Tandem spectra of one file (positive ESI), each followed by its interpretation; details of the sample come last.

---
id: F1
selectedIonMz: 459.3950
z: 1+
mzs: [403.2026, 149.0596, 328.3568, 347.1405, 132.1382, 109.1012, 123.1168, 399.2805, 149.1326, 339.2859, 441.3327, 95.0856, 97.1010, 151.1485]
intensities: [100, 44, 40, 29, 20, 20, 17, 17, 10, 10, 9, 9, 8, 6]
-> Small ions: 151.1485 C11H19+, 149.1326 C11H17+, 132.1382 C7H18NO+, 123.1168 C9H15+, 109.1012 C8H13+, 97.1010 C7H13+, 95.0856 C7H11+. No confident formula. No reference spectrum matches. Retention 30.3 min.

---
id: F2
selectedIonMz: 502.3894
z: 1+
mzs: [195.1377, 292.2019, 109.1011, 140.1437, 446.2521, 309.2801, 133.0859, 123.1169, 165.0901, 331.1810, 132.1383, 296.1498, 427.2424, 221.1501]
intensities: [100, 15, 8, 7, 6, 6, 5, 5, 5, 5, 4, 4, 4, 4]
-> Tentative formulas, best first: C31H52NO4+, score 0.61. If C31H52NO4+: fragments: 309.2801 C20H37O2+, 195.1377 C12H19O2+, 165.0901 C10H13O2+, 140.1437 C9H18N+, 132.1383 C7H18NO+, 123.1169 C9H15+, 109.1011 C8H13+. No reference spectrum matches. Retention 30.5 min.

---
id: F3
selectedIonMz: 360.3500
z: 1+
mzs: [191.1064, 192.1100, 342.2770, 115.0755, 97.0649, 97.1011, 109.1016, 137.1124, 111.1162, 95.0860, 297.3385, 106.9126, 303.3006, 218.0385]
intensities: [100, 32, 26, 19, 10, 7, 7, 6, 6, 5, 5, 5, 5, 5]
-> Small ions: 111.1162 C8H15+, 109.1016 C8H13+, 97.1011 C7H13+, 95.0860 C7H11+. No confident formula. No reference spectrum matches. Retention 30.5 min.

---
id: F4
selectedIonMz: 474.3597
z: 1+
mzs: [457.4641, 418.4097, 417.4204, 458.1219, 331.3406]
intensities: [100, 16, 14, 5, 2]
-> Tentative composition C26H52NO4S+. Much of the strong signal is not assigned to this ion. Retention 30.6 min.

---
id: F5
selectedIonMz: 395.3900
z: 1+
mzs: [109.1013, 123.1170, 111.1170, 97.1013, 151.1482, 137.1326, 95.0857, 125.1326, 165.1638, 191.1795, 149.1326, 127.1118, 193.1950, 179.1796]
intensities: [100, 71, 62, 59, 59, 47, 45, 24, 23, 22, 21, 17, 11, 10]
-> Likely formula C26H50O2 ([M+H]+, ion C26H51O2+). Retention 30.8 min.
Peak assignments: m/z 95.0857 C7H11+; m/z 97.1013 C7H13+; m/z 109.1013 C8H13+; m/z 111.1170 C8H15+; m/z 123.1170 C9H15+; m/z 125.1326 C9H17+; m/z 127.1118 C8H15O+; m/z 137.1326 C10H17+; m/z 149.1326 C11H17+; m/z 151.1482 C11H19+; m/z 165.1638 C12H21+; m/z 179.1796 C13H23+; m/z 191.1795 C14H23+; m/z 193.1950 C14H25+

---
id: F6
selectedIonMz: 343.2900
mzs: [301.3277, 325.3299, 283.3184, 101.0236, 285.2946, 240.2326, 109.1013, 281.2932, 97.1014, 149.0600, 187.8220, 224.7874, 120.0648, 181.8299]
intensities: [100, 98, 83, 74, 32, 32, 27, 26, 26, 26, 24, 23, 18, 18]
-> Small ions: 120.0648 C4H10NO3+, 109.1013 C8H13+, 101.0236 C4H5O3+, 97.1014 C7H13+. No confident formula. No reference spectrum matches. Retention 30.8 min.

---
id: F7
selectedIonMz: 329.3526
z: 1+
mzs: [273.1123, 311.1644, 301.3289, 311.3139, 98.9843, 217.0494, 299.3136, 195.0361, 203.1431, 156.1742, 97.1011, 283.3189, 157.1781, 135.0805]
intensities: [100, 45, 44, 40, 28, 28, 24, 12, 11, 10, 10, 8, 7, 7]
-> Small ions: 156.1742 C10H22N+, 97.1011 C7H13+. No confident formula. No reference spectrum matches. Retention 30.9 min.

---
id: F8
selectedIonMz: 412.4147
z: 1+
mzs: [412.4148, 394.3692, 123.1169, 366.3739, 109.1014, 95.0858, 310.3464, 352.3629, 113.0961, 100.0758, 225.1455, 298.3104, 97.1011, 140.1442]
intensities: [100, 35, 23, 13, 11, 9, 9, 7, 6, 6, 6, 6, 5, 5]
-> Tentative composition C26H54NO2+. Retention 30.9 min.
Structure candidates for C26H53NO2 [M+H]+, most likely first: 24% 2-(icosylamino)-4-methylpentanoic acid, CCCCCCCCCCCCCCCCCCCCNC(CC(C)C)C(=O)O; 9% CCCCCCCCCCCCCCCCCCCCNC(C(=O)O)C(C)CC; 67% something else
Peak assignments: m/z 95.0858 C7H11+; m/z 97.1011 C7H13+; m/z 100.0758 C5H10NO+; m/z 109.1014 C8H13+; m/z 113.0961 C7H13O+; m/z 123.1169 C9H15+; m/z 140.1442 C9H18N+; m/z 298.3104 C19H40NO+; m/z 310.3464 C21H44N+; m/z 366.3739 C24H48NO+; m/z 412.4148 C26H54NO2+ (precursor)

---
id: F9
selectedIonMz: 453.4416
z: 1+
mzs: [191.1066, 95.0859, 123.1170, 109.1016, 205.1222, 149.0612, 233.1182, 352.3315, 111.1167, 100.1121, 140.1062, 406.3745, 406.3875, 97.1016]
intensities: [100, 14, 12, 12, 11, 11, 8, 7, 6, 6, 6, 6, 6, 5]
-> Small ions: 123.1170 C9H15+, 111.1167 C8H15+, 109.1016 C8H13+, 100.1121 C6H14N+, 97.1016 C7H13+, 95.0859 C7H11+. Tentative formulas, best first: C28H57N2O2+, score 0.28. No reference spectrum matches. Retention 30.9 min.

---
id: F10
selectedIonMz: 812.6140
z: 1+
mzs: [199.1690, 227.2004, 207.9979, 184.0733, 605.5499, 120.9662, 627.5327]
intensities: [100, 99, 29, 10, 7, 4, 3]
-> [M+NH4]+ of C42H82O13; probably CCCCCCCCCCCC(=O)OCCOCCOCCOCCOCCOCCOCCOCCOCCOCCOC(=O)CCCCCCCCC or a near isomer. Retention 31.0 min.
Peak assignments: m/z 199.1690 C12H23O2+; m/z 227.2004 C14H27O2+; m/z 605.5499 C39H73O4+

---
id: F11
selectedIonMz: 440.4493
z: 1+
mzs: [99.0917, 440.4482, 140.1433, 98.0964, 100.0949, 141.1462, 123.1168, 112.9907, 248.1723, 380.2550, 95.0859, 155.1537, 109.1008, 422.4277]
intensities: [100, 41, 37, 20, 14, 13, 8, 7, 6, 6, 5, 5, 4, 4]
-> Small ions: 155.1537 C9H19N2+, 140.1433 C9H18N+, 123.1168 C9H15+, 99.0917 C5H11N2+, 98.0964 C6H12N+, 95.0859 C7H11+. No confident formula. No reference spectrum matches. Retention 31.0 min.

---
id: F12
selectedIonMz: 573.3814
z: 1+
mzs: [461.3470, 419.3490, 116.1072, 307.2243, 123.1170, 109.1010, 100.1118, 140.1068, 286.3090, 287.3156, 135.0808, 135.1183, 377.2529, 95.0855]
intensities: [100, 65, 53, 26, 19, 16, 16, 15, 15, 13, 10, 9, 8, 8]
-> Small ions: 123.1170 C9H15+, 109.1010 C8H13+, 100.1118 C6H14N+, 95.0855 C7H11+. No confident formula. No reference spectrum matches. Retention 31.3 min.

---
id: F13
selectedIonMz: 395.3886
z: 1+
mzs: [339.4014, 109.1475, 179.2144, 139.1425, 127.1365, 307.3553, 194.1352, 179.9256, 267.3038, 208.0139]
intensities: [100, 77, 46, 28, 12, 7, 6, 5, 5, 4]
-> Ion formula C26H51O2+; adduct and structure open. This scan alone may not settle the call. Much of the strong signal is not assigned to this ion. Retention 31.9 min.

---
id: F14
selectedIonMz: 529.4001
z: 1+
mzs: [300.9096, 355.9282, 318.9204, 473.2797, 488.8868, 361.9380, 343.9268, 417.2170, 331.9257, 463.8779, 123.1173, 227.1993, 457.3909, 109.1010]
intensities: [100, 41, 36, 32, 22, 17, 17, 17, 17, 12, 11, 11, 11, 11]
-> Tentative composition C32H53N2O4+. Another ion of the same compound would help confirm this. Much of the strong signal is not assigned to this ion. Retention 31.9 min.

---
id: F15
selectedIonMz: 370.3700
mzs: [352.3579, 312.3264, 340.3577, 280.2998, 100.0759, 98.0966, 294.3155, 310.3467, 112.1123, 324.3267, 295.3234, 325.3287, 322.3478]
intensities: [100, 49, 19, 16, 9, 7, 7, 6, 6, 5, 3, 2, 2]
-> Likely formula C23H47NO2 ([M+H]+, ion C23H48NO2+). Retention 32.0 min.
Peak assignments: m/z 98.0966 C6H12N+; m/z 100.0759 C5H10NO+; m/z 112.1123 C7H14N+; m/z 280.2998 C19H38N+; m/z 294.3155 C20H40N+; m/z 310.3467 C21H44N+; m/z 312.3264 C20H42NO+; m/z 324.3267 C21H42NO+; m/z 340.3577 C22H46NO+; m/z 352.3579 C23H46NO+

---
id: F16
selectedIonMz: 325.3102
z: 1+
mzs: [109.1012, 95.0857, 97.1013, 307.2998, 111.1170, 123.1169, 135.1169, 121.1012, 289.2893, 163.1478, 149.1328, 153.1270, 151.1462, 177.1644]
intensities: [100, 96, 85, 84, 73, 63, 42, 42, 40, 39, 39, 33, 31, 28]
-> Likely formula C21H40O2 ([M+H]+, ion C21H41O2+). Likely class: Fatty Acyls. Retention 32.1 min.
Peak assignments: m/z 95.0857 C7H11+; m/z 97.1013 C7H13+; m/z 109.1012 C8H13+; m/z 111.1170 C8H15+; m/z 121.1012 C9H13+; m/z 123.1169 C9H15+; m/z 135.1169 C10H15+; m/z 149.1328 C11H17+; m/z 153.1270 C10H17O+; m/z 163.1478 C12H19+; m/z 177.1644 C13H21+; m/z 289.2893 C21H37+; m/z 307.2998 C21H39O+

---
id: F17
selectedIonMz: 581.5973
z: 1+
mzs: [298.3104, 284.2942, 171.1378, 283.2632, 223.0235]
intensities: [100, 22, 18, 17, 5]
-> Tentative formulas, best first: C37H77N2O2+, score 0.40. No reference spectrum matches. Retention 32.1 min.

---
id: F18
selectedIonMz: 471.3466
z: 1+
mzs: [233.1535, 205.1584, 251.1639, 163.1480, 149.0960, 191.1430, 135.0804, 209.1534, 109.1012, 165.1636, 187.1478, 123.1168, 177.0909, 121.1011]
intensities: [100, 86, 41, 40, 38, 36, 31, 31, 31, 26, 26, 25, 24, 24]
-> Likely formula C30H46O4 ([M+H]+, ion C30H47O4+). Retention 32.3 min.
Peak assignments: m/z 109.1012 C8H13+; m/z 121.1011 C9H13+; m/z 123.1168 C9H15+; m/z 135.0804 C9H11O+; m/z 149.0960 C10H13O+; m/z 163.1480 C12H19+; m/z 165.1636 C12H21+; m/z 177.0909 C11H13O2+; m/z 187.1478 C14H19+; m/z 191.1430 C13H19O+; m/z 205.1584 C14H21O+; m/z 209.1534 C13H21O2+; m/z 233.1535 C15H21O2+; m/z 251.1639 C15H23O3+

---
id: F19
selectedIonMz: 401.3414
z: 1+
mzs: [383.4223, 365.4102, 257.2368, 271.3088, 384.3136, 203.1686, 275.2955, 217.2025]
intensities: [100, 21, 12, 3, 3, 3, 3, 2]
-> Ion formula C27H45O2+; adduct and structure open. This scan alone may not settle the call. Much of the strong signal is not assigned to this ion. Retention 32.3 min.

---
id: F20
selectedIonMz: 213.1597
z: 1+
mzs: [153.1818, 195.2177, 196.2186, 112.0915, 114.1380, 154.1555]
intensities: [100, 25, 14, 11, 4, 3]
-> Ion formula C11H21N2O2+; adduct and structure open. This scan alone may not settle the call. Much of the strong signal is not assigned to this ion. Retention 32.4 min.

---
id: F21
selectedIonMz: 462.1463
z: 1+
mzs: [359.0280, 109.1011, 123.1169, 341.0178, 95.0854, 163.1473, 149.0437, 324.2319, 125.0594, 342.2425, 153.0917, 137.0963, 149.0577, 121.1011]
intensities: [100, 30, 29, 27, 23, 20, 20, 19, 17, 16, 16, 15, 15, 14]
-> Small ions: 123.1169 C9H15+, 121.1011 C9H13+, 109.1011 C8H13+, 95.0854 C7H11+. No confident formula. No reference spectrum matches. Retention 32.5 min.

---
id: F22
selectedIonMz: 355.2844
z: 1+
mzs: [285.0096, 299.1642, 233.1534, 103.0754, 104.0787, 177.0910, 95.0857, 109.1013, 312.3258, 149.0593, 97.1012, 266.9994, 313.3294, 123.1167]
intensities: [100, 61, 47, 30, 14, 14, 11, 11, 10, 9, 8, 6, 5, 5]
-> Tentative composition C21H39O4+. The call may need more than this one scan. Retention 32.6 min.

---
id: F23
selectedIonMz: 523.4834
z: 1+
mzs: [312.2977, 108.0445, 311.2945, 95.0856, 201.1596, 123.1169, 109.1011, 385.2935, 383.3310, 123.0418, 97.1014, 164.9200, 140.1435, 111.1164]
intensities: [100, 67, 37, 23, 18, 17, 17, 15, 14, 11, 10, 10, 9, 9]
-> Small ions: 140.1435 C9H18N+, 123.1169 C9H15+, 111.1164 C8H15+, 109.1011 C8H13+, 97.1014 C7H13+, 95.0856 C7H11+. No confident formula. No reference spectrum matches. Retention 32.6 min.

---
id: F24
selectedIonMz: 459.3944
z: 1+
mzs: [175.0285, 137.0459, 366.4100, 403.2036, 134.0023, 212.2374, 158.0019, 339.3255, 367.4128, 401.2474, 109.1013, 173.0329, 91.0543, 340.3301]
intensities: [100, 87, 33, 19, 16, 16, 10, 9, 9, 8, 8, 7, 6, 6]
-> Small ions: 109.1013 C8H13+, 91.0543 C7H7+. No confident formula. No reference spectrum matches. Retention 32.7 min.

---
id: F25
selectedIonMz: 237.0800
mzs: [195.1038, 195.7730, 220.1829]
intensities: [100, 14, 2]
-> Tentative composition C10H13N4OS+. Much of the strong signal is not assigned to this ion. Retention 32.9 min.

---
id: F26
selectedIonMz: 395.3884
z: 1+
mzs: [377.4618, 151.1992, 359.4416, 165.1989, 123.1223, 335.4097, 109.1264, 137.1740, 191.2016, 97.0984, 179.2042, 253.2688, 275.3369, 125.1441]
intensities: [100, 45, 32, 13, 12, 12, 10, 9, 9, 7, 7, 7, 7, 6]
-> Ion formula C26H51O2+; adduct and structure open. This scan alone may not settle the call. Much of the strong signal is not assigned to this ion. Retention 33.0 min.

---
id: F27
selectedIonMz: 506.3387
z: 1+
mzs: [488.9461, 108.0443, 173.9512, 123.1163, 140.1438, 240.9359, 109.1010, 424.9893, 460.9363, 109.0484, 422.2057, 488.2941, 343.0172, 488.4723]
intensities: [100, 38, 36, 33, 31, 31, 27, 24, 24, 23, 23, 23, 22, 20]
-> Small ions: 140.1438 C9H18N+, 123.1163 C9H15+, 109.1010 C8H13+, 109.0484 C3H9O4+. No confident formula. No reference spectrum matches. Retention 33.2 min.

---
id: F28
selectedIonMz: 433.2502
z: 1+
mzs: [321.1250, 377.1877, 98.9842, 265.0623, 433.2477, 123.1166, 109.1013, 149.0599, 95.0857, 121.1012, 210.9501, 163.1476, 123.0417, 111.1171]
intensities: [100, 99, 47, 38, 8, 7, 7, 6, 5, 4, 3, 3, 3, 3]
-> Likely formula C25H37O4P ([M+H]+, ion C25H38O4P+). Retention 33.2 min.
Peak assignments: m/z 95.0857 C7H11+; m/z 98.9842 H4O4P+; m/z 109.1013 C8H13+; m/z 123.1166 C9H15+; m/z 265.0623 C13H14O4P+; m/z 321.1250 C17H22O4P+; m/z 377.1877 C21H30O4P+; m/z 433.2477 C25H38O4P+ (precursor)

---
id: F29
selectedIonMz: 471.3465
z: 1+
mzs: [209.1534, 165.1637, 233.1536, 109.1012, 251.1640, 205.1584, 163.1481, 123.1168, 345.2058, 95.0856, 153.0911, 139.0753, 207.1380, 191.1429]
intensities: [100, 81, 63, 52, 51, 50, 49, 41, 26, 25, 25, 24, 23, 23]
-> Likely formula C30H46O4 ([M+H]+, ion C30H47O4+). Retention 33.2 min.
Peak assignments: m/z 95.0856 C7H11+; m/z 109.1012 C8H13+; m/z 123.1168 C9H15+; m/z 139.0753 C8H11O2+; m/z 153.0911 C9H13O2+; m/z 163.1481 C12H19+; m/z 165.1637 C12H21+; m/z 191.1429 C13H19O+; m/z 205.1584 C14H21O+; m/z 207.1380 C13H19O2+; m/z 209.1534 C13H21O2+; m/z 233.1536 C15H21O2+; m/z 251.1640 C15H23O3+; m/z 345.2058 C21H29O4+

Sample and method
Species: Homo sapiens
MS platform: LTQ Orbitrap Velos
Preparation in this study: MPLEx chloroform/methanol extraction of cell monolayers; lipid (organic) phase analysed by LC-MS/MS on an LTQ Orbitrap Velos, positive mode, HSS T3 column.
Run details: time: 12 h; method: lipidomics LC-MS/MS positive mode, HSS T3 column, LTQ Orbitrap Velos; treatment: mock infection; material: primary human airway epithelial cells
Title: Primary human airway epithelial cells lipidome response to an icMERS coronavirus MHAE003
